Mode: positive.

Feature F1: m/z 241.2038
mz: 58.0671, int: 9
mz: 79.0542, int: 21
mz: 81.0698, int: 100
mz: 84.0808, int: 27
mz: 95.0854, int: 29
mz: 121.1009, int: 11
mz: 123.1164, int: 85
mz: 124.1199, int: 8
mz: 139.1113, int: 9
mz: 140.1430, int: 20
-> Small ions: 140.1430 C9H18N+, 84.0808 C5H10N+. Possible markers: 84.0808 (lysine or pipecolate immonium). No formula scored well. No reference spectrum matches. RT 4.1 min.

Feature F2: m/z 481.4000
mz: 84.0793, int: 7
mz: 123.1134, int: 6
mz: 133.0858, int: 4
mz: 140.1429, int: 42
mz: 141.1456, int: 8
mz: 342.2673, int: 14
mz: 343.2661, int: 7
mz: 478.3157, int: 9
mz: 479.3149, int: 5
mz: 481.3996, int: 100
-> Composition C28H53N2O4+; not identified further. A better scan would help confirm this. RT 4.1 min.

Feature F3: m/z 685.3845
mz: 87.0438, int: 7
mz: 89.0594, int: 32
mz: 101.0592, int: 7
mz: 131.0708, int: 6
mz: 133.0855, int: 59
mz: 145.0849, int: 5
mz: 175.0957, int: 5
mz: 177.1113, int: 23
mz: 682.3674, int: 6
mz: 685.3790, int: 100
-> Small ions: 133.0855 C6H13O3+, 101.0592 C5H9O2+, 89.0594 C4H9O2+, 87.0438 C4H7O2+. Possible markers: 133.0855 (polyethylene glycol unit), 89.0594 (polyethylene glycol unit). No formula scored well. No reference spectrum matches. RT 4.2 min.

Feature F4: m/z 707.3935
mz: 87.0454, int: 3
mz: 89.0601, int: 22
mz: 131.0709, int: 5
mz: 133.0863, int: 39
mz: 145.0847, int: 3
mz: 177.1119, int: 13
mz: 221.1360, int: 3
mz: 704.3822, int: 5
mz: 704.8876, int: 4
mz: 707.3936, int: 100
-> Small ions: 133.0863 C6H13O3+, 89.0601 C4H9O2+. Possible markers: 133.0863 (polyethylene glycol unit), 89.0601 (polyethylene glycol unit). No formula scored well. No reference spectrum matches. RT 4.2 min.

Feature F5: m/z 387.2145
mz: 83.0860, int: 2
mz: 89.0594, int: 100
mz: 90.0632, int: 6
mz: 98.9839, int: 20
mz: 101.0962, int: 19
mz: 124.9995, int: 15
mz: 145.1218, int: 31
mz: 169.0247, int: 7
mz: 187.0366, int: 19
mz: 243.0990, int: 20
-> Main product ions: 243.0990 C8H20O6P+, 145.1218 C8H17O2+, 98.9839 H4O4P+, 89.0594 C4H9O2+. [M+H]+ of C16H35O8P, probably bis[2-(2-butoxyethoxy)ethyl] hydrogen phosphate, CCCCOCCOCCOP(=O)(O)OCCOCCOCCCC. Likely class: Organic phosphoric acids and derivatives. (p = 0.70). RT 4.5 min.
Structure candidates for C16H35O8P [M+H]+, most likely first: bis[2-(2-butoxyethoxy)ethyl] hydrogen phosphate, CCCCOCCOCCOP(=O)(O)OCCOCCOCCCC: 0.70; other: 0.30

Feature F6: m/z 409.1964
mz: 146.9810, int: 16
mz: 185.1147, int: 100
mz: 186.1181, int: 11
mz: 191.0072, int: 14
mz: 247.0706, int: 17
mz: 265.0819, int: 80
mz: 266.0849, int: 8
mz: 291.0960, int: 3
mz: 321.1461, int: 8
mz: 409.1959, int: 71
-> Peaks explained: 247.0706 C8H17NaO5P+, 185.1147 C8H18NaO3+. Tentatively bis[2-(2-butoxyethoxy)ethyl] hydrogen phosphate, CCCCOCCOCCOP(=O)(O)OCCOCCOCCCC (C16H35O8P, [M+Na]+). (p = 0.69). RT 4.5 min.
Structure candidates for C16H35O8P [M+Na]+, most likely first: bis[2-(2-butoxyethoxy)ethyl] hydrogen phosphate, CCCCOCCOCCOP(=O)(O)OCCOCCOCCCC: 0.69; other: 0.31

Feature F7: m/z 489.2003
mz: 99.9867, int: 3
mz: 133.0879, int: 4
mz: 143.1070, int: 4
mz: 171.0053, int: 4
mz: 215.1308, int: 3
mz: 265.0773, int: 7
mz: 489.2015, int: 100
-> Ion C26H30N2NaO6+, likely [M+Na]+ of C26H30N2O6; structure open. This ion alone may not settle the call. (p = 0.87). RT 4.9 min.

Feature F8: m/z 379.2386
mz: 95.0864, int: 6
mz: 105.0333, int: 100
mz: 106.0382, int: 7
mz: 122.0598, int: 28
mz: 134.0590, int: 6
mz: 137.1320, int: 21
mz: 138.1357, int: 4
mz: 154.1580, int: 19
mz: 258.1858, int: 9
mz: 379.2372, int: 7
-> Fragment formulas: 122.0598 C7H8NO+, 105.0333 C7H5O+. Tentatively N-[(5-benzamido-1,3,3-trimethylcyclohexyl)methyl]benzamide, CC1(C)CC(NC(=O)c2ccccc2)CC(C)(CNC(=O)c2ccccc2)C1 (C24H30N2O2, [M+H]+). Likely class: Benzene and substituted derivatives. (p = 0.65). RT 5.7 min.
Structure candidates for C24H30N2O2 [M+H]+, most likely first: N-[(5-benzamido-1,3,3-trimethylcyclohexyl)methyl]benzamide, CC1(C)CC(NC(=O)c2ccccc2)CC(C)(CNC(=O)c2ccccc2)C1: 0.65; N-[4-(2-benzamidopropan-2-yl)-1-methylcyclohexyl]benzamide, CC1(NC(=O)c2ccccc2)CCC(C(C)(C)NC(=O)c2ccccc2)CC1: 0.04; other: 0.31

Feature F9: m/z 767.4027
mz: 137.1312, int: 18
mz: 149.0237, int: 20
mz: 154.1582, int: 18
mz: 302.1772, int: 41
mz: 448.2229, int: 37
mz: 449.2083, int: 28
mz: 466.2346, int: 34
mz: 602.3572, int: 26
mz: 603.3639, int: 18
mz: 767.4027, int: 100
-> Fragment formulas: 602.3572 C36H48N3O5+, 448.2229 C26H30N3O4+, 149.0237 C8H5O3+. Ion C44H55N4O8+, likely [M+H]+ of C44H54N4O8; structure open. (p = 0.81). RT 5.7 min.

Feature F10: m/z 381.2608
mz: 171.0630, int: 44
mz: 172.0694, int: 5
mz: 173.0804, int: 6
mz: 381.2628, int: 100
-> Peaks explained: 173.0804 C8H13O4+, 171.0630 C6H12NaO4+. Best ion formula, uncertain: C20H38NaO5+. (p = 0.67). RT 5.8 min.

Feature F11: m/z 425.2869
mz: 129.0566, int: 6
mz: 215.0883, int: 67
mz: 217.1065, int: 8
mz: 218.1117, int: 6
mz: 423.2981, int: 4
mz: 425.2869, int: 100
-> Ion C22H42NaO6+, likely [M+Na]+ of C22H42O6; structure open. A better scan would help confirm this. (p = 0.70). RT 5.9 min.

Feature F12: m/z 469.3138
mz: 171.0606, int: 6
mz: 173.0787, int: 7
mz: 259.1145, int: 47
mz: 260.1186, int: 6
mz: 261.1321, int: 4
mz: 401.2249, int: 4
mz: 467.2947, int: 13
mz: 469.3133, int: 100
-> Ranked ion formulas (unconfirmed): C24H46NaO7+, score 0.09. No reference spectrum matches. RT 5.9 min.

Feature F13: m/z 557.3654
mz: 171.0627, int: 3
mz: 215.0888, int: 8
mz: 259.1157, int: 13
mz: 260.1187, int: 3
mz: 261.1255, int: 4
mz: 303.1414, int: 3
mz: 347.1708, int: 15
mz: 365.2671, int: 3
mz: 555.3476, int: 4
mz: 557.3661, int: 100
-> Fragment formulas: 347.1708 C16H27O8+, 259.1157 C10H20NaO6+. Best ion formula, uncertain: C28H54NaO9+. (p = 0.68). RT 6.0 min.

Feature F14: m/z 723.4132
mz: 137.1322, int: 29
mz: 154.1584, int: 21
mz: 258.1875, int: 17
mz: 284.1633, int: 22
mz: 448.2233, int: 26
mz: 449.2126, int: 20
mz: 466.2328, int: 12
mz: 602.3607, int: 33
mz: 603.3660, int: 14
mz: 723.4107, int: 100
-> Ion C43H55N4O6+, likely [M+H]+ of C43H54N4O6; structure open. (p = 0.75). RT 6.0 min.

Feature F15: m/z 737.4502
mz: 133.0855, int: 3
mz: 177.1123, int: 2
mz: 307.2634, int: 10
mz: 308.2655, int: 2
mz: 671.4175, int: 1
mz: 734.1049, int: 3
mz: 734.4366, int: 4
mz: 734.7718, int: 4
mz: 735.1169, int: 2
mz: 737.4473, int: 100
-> Best ion formula, uncertain: C40H65O12+. A better scan would help confirm this. RT 6.5 min.

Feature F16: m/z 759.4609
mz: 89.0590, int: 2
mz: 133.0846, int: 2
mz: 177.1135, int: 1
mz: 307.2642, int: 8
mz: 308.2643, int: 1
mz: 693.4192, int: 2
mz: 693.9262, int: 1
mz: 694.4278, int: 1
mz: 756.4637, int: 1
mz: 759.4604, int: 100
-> Small ions: 89.0590 C4H9O2+. Possible markers: 89.0590 (polyethylene glycol unit). No formula scored well. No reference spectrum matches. RT 6.5 min.

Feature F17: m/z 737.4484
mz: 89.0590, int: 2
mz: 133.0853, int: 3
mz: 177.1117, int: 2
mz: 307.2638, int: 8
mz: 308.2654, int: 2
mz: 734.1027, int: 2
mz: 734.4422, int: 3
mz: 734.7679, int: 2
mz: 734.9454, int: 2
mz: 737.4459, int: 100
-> Best ion formula, uncertain: C40H65O12+. A better scan would help confirm this. RT 6.5 min.

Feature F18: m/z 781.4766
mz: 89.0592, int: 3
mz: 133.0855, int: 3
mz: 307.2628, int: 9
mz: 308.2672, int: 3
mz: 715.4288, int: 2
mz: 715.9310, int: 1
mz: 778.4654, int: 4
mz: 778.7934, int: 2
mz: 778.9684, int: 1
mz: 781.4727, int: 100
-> Small ions: 133.0855 C6H13O3+, 89.0592 C4H9O2+. Possible markers: 133.0855 (polyethylene glycol unit), 89.0592 (polyethylene glycol unit). No formula scored well. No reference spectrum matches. RT 6.6 min.

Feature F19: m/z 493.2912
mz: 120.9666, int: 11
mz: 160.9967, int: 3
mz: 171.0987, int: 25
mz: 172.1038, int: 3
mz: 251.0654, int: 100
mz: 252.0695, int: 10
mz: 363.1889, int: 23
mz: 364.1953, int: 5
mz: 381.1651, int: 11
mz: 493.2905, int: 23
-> Main product ions: 381.1651 C14H31NaO8P+, 363.1889 C15H33NaO6P+, 251.0654 C7H17NaO6P+, 171.0987 C7H16NaO3+. Ion C22H47NaO8P+, likely [M+Na]+ of C22H47O8P; structure open. (p = 0.82). RT 7.1 min.

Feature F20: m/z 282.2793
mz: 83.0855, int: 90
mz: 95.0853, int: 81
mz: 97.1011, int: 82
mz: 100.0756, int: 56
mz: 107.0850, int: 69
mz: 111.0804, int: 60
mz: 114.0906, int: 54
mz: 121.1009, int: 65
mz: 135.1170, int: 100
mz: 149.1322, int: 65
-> Fragment formulas: 149.1322 C11H17+, 135.1170 C10H15+, 107.0850 C8H11+, 97.1011 C7H13+, 95.0853 C7H11+, 83.0855 C6H11+. Tentatively the lipid FA 18:1 amide (C18H35NO, [M+H]+). (p = 0.51). RT 7.9 min.

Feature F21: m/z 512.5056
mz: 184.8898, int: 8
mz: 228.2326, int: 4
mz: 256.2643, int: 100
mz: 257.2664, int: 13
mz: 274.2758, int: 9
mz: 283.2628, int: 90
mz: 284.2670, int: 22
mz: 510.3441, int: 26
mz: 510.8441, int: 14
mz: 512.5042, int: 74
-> Best ion formula, uncertain: C32H66NO3+. A better scan would help confirm this. RT 9.0 min.

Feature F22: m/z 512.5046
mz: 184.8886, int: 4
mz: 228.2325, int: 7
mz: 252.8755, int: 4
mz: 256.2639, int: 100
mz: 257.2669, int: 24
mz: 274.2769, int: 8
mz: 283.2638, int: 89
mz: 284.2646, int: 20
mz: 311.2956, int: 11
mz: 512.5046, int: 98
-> Composition C32H66NO3+; not identified further. A better scan would help confirm this. (p = 0.96). RT 9.1 min.

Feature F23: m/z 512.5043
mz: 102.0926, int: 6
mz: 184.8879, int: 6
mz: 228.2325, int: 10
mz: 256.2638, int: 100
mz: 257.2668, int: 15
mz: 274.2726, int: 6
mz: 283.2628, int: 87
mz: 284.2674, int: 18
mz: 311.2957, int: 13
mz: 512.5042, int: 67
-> Composition C32H66NO3+; not identified further. A better scan would help confirm this. (p = 0.97). RT 9.1 min.

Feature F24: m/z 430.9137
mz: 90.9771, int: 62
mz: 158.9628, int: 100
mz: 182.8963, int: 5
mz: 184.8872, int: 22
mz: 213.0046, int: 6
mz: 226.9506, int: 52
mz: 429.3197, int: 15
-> Reads as salt cluster ion (C6H6O12Na7+). (p = 0.84). RT 9.5 min.

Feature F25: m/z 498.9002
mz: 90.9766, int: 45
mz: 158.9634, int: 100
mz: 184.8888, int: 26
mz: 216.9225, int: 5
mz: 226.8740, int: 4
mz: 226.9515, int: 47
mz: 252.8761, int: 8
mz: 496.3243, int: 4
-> Reads as salt cluster ion (C7H3O10F6Na6+). (p = 0.96). RT 9.7 min.

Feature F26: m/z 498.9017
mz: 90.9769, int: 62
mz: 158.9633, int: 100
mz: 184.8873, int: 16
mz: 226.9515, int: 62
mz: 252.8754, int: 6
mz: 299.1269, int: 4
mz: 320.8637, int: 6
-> Reads as salt cluster ion (C7H3O10F6Na6+). (p = 0.96). RT 9.8 min.

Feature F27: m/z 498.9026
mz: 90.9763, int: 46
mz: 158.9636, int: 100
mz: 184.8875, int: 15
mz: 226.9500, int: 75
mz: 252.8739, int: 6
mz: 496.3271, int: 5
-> Reads as salt cluster ion (C7H3O10F6Na6+). (p = 0.96). RT 9.8 min.

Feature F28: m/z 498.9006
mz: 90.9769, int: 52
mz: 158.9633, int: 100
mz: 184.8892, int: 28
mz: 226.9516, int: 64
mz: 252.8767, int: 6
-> Reads as salt cluster ion (C7H3O10F6Na6+). (p = 0.96). RT 9.9 min.

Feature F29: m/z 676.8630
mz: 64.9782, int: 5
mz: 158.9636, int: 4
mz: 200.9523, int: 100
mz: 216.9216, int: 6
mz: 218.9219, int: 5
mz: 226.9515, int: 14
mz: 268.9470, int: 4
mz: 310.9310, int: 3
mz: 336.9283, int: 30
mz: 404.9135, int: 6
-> Reads as inorganic or metal-containing ion. (p = 0.80). RT 9.9 min.

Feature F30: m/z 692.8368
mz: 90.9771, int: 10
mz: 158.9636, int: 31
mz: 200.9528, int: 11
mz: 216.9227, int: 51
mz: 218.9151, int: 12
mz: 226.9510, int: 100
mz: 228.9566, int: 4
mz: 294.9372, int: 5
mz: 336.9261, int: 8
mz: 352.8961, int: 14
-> Reads as inorganic or metal-containing ion. (p = 0.80). RT 9.9 min.

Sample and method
Source given for the study: Marine Sediment
Instrument: impact
Material: marine reef sediment
Extract: 50% methanol
Method: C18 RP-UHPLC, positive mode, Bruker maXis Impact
Project: SEED Sediment Samples Dec 2018
Keywords: Marine Sediment, Reef, Soil
Repository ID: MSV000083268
